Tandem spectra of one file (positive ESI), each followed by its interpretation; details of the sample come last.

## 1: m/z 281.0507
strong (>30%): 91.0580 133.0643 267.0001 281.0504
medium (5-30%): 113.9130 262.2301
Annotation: Likely siloxane background ion. This scan alone may not settle the call. RT 64 s.

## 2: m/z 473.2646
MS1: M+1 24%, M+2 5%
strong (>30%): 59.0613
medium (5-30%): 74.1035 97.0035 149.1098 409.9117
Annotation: Best ion formula, uncertain: C26H37N2O6+. RT 64 s.
Fragment ions: m/z 97.0035 C3HN2O2+ | m/z 59.0613 C2H7N2+

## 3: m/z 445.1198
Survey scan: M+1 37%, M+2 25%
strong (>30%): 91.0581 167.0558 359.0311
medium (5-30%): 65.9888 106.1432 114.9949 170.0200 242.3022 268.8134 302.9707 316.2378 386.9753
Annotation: Tentatively alacepril, CC(=O)SCC(C)C(=O)N1CCCC1C(=O)NC(Cc1ccccc1)C(=O)O or a related isomer (C20H26N2O5S, [M+K]+). RT 64 s.

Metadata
Organism: Homo sapiens
Acquired on: Thermo Scientific Q Exactive Orbitrap
Study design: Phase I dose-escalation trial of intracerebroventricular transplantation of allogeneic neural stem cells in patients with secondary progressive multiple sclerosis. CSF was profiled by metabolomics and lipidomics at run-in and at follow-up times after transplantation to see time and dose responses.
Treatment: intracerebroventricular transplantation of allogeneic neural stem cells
Material: cerebrospinal fluid
Time: run-in start (before transplantation)
Clinical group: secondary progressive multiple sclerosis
Method: lipidomics positive mode
Project: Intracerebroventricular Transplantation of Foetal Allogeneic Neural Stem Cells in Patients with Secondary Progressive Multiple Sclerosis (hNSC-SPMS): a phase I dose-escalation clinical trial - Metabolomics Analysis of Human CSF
